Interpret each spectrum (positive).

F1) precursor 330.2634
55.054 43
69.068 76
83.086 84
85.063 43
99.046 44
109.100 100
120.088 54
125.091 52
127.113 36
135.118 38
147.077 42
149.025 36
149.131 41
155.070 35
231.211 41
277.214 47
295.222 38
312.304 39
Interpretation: Ion formula probably C18H36NO4+. Much of the strong signal is not assigned to this ion. Retention 14.2 min.

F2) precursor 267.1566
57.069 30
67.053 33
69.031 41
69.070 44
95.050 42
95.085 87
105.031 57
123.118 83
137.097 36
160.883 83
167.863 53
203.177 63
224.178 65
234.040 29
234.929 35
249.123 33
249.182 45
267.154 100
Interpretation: Small ions: 123.118 C9H15+, 69.070 C5H9+. Retention 14.3 min.

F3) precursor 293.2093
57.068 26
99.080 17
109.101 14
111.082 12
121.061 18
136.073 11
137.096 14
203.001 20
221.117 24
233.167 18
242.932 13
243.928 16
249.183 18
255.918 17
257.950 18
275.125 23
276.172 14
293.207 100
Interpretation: Ion formula probably C16H30NaO3+. Another ion of the same compound would help confirm this. Retention 14.3 min.

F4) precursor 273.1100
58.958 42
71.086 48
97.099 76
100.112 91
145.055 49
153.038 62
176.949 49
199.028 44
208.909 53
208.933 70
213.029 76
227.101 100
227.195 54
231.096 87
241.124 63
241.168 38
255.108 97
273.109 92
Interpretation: Small ions: 100.112 C6H14N+, 71.086 C5H11+. Retention 14.3 min.

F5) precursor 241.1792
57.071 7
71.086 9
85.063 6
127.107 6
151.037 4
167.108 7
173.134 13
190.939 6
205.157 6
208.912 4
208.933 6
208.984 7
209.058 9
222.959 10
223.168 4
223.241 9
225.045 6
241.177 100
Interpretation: Neutral losses: H2O to 223.168, 2 H2O to 205.157. Small ions: 71.086 C5H11+, 57.071 C4H9+. Retention 14.3 min.

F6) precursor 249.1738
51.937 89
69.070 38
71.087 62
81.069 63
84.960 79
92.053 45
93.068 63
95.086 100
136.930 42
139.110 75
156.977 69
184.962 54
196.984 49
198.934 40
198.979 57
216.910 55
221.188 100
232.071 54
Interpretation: Small ions: 71.087 C5H11+, 69.070 C5H9+. Retention 14.3 min.

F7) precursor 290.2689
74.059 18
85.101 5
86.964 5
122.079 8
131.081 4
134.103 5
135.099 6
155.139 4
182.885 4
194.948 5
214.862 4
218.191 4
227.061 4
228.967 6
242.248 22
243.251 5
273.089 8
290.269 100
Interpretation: Ion formula probably C16H36NO3+. Retention 14.3 min.

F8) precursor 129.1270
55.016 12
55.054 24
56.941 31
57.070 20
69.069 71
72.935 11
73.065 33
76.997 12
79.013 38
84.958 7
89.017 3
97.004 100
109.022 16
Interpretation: C8H17O+; most likely C8H16O as [M+H]+. No structure assigned. Much of the strong signal is not assigned to this ion. Retention 14.4 min.

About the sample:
Mass spectrometer: 6545 Q-TOF LC/MS
Sample metadata: run type: blank
Data set: Untargeted metabolomics of mice BALF (treatment of ARDS with EVs)
